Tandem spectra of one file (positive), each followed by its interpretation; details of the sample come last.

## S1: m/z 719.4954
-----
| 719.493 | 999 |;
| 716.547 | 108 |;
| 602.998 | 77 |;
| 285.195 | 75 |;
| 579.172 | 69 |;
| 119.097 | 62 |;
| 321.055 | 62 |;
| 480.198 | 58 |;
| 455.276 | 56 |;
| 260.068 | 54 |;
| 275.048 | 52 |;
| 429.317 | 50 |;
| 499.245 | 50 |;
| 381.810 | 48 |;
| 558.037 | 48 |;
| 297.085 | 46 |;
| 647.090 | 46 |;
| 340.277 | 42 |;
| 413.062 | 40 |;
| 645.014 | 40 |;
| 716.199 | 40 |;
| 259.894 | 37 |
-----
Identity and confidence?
Ion formula probably C36H72NaO12+. Another ion of the same compound would help confirm this. It comes off at 390 s.

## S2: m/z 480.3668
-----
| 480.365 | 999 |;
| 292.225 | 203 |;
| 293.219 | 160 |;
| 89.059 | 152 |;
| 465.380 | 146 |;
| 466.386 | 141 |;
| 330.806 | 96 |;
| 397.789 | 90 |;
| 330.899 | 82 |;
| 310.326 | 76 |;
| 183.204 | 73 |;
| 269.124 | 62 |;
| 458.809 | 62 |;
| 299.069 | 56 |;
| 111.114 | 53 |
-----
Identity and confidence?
Ion formula probably C26H51NNaO5+. Another ion of the same compound would help confirm this. It comes off at 412 s.

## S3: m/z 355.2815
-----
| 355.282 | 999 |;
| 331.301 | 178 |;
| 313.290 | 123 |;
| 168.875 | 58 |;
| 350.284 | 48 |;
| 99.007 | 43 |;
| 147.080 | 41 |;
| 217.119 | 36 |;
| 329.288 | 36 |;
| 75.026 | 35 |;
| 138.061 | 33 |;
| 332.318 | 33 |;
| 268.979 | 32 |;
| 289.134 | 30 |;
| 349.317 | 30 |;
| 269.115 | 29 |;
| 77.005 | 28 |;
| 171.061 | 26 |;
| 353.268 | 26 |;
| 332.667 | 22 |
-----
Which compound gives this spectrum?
Ion formula probably C21H39O4+. This scan alone may not settle the call. It comes off at 402 s.

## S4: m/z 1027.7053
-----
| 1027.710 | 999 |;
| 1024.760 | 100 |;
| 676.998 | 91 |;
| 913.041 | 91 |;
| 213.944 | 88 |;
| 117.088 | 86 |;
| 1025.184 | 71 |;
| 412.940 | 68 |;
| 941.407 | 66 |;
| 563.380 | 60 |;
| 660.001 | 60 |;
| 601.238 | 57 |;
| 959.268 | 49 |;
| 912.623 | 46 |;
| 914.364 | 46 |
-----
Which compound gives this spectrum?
Ion formula probably C51H104NaO18+. Another ion of the same compound would help confirm this. It comes off at 409 s.

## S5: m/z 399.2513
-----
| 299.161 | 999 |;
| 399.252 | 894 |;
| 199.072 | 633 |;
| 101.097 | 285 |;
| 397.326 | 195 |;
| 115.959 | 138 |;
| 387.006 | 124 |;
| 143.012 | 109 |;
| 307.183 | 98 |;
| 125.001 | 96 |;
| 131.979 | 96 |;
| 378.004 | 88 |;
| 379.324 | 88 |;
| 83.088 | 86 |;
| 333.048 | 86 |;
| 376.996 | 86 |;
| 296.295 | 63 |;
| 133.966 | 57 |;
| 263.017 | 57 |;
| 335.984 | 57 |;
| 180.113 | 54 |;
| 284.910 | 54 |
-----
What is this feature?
[M+H]+ of C18H39O7P; best candidate, uncertain: Tri(butoxyethyl)phosphate, CCCCOCCOP(=O)(OCCOCCCC)OCCOCCCC. (p = 0.57). It comes off at 366 s.
Annotated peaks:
  m/z 299.161 C12H28O6P+
  m/z 199.072 C6H16O5P+
Structure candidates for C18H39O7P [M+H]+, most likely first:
  Tri(butoxyethyl)phosphate, CCCCOCCOP(=O)(OCCOCCCC)OCCOCCCC 0.73
  tris[1-(2-methylpropoxy)ethyl] phosphate, CC(C)COC(C)OP(=O)(OC(C)OCC(C)C)OC(C)OCC(C)C 0.08
  not listed 0.19

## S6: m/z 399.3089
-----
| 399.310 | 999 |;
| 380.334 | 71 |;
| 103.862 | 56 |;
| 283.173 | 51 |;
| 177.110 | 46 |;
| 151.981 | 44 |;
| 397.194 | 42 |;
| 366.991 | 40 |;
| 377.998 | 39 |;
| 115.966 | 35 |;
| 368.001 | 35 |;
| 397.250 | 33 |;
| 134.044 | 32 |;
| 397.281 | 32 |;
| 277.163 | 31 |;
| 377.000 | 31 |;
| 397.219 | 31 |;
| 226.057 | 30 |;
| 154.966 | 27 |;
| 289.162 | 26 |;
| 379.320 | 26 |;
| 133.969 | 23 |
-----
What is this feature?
Ion formula probably C21H44NaO5+. Another ion of the same compound would help confirm this. It comes off at 399 s.

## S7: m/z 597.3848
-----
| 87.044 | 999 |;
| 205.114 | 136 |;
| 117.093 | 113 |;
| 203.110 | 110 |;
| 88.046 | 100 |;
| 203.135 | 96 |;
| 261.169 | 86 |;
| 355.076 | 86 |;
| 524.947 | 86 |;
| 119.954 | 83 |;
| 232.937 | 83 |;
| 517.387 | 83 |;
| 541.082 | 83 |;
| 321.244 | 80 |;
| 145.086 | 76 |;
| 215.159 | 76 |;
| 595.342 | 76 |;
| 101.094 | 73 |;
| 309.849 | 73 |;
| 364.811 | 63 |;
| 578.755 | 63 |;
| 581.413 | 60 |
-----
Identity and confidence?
Ion formula probably C29H57O12+. (p = 0.56). It comes off at 358 s.
Annotated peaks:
  m/z 261.169 C13H25O5+
  m/z 145.086 C7H13O3+
  m/z 87.044 C4H7O2+

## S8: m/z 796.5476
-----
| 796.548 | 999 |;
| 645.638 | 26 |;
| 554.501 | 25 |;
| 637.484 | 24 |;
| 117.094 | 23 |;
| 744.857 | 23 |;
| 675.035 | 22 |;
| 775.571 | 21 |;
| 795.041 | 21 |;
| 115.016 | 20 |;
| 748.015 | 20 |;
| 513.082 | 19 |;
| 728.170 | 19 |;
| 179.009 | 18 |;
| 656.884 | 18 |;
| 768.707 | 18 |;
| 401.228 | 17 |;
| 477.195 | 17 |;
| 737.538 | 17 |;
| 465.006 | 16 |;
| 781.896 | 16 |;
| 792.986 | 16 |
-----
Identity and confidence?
Ion formula probably C42H80NNaO9P+. Another ion of the same compound would help confirm this. It comes off at 351 s.

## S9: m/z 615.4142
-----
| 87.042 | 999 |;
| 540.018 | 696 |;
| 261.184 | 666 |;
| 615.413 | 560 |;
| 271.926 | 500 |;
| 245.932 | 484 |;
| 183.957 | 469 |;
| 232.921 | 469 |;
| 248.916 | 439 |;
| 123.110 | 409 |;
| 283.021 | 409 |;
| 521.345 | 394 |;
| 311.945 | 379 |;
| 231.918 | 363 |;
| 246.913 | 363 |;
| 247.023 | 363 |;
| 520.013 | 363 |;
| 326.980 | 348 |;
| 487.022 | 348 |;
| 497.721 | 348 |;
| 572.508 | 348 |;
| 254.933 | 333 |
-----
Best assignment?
Ion formula probably C33H59O10+. This scan alone may not settle the call. Much of the strong signal is not assigned to this ion. It comes off at 356 s.

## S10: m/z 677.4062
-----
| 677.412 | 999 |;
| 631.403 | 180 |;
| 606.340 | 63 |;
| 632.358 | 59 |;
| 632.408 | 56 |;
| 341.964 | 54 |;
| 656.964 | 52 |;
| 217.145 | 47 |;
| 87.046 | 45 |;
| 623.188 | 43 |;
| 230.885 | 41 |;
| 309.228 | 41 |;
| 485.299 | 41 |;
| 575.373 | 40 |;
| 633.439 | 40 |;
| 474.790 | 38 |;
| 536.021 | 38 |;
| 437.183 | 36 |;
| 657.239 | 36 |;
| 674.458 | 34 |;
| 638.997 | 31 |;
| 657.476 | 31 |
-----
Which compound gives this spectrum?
Ion formula probably C34H61O13+. This scan alone may not settle the call. It comes off at 373 s.

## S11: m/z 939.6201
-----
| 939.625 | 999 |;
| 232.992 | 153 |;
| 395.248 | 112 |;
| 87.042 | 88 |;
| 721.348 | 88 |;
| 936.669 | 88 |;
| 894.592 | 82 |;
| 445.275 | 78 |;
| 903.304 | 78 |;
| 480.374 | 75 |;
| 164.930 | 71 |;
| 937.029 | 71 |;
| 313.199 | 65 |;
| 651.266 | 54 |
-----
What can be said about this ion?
Ion formula probably C46H92NaO17+. Another ion of the same compound would help confirm this. It comes off at 411 s.

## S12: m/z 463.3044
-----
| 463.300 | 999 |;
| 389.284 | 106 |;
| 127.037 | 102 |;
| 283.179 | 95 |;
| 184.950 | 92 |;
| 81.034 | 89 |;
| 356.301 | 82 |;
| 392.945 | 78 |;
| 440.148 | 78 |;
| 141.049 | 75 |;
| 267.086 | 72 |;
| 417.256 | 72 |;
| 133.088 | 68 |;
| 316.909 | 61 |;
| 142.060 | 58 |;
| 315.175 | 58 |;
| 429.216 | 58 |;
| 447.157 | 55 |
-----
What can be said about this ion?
Ion formula probably C25H44NaO6+. Another ion of the same compound would help confirm this. It comes off at 388 s.

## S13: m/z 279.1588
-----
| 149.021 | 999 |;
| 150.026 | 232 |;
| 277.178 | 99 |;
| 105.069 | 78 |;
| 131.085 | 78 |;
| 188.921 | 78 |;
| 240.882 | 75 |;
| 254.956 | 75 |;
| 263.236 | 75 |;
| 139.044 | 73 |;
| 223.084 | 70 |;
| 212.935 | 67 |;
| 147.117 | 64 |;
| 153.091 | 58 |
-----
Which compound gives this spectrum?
Likely formula C16H22O4 ([M+H]+, ion C16H23O4+). Much of the strong signal is not assigned to this ion. It comes off at 376 s.

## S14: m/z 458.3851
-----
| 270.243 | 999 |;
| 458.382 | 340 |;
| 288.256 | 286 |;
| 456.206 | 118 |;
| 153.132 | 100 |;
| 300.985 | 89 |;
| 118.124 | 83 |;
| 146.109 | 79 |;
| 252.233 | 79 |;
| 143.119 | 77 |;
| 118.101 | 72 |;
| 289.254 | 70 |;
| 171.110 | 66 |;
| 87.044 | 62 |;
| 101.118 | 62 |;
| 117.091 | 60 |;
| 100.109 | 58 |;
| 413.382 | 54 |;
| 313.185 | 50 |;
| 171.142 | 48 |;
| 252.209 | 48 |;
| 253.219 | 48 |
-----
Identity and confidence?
Ion formula probably C26H52NO5+. (p = 0.70). It comes off at 412 s.
Annotated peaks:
  m/z 458.382 C26H52NO5+ precursor
  m/z 270.243 C16H32NO2+
  m/z 252.233 C16H30NO+
  m/z 117.091 C6H13O2+
  m/z 87.044 C4H7O2+

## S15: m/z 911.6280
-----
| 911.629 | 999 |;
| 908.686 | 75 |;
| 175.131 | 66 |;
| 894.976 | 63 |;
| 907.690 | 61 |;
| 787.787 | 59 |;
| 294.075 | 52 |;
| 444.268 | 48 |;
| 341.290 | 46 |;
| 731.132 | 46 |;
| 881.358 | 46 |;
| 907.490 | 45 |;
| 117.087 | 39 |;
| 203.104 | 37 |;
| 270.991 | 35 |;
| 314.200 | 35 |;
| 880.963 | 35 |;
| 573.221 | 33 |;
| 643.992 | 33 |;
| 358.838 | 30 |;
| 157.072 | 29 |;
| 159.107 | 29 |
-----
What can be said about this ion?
Ion formula probably C45H92NaO16+. Another ion of the same compound would help confirm this. It comes off at 381 s.

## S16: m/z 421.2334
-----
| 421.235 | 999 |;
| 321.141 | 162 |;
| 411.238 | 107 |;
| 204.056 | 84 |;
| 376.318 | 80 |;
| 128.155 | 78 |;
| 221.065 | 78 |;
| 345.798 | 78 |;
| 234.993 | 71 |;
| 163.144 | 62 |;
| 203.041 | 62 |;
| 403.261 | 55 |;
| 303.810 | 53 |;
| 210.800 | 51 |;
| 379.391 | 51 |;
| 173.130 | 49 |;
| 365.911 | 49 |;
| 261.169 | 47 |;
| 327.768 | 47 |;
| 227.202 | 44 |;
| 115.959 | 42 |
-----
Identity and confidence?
Composition C18H39NaO7P+; not identified further. This scan alone may not settle the call. It comes off at 368 s.

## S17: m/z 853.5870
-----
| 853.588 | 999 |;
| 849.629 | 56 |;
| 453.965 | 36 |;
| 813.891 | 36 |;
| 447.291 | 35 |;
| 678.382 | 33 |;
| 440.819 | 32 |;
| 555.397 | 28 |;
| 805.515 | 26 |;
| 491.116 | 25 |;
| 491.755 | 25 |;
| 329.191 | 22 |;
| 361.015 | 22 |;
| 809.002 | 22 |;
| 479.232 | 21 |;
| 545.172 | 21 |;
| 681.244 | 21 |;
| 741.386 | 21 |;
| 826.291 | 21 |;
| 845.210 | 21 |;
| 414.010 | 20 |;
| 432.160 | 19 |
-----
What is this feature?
Ion formula probably C42H86NaO15+. Another ion of the same compound would help confirm this. It comes off at 364 s.

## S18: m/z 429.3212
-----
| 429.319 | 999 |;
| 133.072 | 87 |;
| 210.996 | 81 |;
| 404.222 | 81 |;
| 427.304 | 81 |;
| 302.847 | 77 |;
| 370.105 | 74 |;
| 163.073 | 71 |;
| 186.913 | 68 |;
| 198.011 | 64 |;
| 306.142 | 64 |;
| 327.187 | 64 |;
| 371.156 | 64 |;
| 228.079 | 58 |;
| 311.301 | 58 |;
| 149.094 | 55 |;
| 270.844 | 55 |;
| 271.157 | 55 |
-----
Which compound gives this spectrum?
Ion formula probably C24H45O6+. This scan alone may not settle the call. It comes off at 398 s.

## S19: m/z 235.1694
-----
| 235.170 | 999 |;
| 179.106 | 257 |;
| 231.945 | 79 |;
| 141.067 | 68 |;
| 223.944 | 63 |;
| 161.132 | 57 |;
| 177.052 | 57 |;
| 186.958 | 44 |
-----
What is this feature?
Ion formula probably C15H23O2+. (p = 0.84). It comes off at 354 s.
Annotated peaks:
  m/z 235.170 C15H23O2+ precursor
  m/z 179.106 C11H15O2+ (C4H8 lost)
  m/z 161.132 C12H17+ (C3H6O2 lost)

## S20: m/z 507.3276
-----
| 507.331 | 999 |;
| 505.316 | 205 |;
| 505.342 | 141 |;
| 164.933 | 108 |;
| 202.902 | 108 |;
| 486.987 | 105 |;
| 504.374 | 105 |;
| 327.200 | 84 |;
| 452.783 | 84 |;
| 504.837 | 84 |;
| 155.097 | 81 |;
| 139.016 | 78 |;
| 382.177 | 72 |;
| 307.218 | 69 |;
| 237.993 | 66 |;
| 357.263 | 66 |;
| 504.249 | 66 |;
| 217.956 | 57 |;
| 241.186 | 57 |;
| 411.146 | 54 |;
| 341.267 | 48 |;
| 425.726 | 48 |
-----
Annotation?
Ion formula probably C27H48NaO7+. This scan alone may not settle the call. It comes off at 385 s.

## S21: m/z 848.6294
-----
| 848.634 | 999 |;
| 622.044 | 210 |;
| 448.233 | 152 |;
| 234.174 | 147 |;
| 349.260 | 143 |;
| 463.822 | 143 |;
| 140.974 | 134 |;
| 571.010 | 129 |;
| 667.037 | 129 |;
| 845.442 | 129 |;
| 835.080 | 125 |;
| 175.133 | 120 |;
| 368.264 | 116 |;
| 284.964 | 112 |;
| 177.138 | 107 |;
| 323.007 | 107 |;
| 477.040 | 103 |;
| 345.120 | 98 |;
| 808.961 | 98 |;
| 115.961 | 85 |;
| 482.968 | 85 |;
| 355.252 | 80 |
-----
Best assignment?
Ion formula probably C42H90NO15+. This scan alone may not settle the call. It comes off at 365 s.

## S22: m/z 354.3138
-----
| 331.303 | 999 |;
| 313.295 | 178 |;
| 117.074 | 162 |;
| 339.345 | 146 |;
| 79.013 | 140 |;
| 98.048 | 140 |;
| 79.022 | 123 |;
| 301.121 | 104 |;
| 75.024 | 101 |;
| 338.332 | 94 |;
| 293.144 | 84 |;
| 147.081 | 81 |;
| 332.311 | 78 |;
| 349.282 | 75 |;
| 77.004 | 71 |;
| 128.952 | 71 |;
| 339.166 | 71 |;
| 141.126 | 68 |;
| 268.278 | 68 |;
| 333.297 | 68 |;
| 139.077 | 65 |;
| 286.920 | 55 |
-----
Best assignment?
Ion formula probably C23H41NNa+. Another ion of the same compound would help confirm this. Much of the strong signal is not assigned to this ion. It comes off at 423 s.

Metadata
Species: Homo sapiens
Acquired on: maXis
Study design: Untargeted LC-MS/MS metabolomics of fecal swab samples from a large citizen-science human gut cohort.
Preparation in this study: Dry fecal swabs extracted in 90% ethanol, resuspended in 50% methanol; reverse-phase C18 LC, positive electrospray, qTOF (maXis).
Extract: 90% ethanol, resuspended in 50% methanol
Material: feces
Study: AmericanGut3K dataset
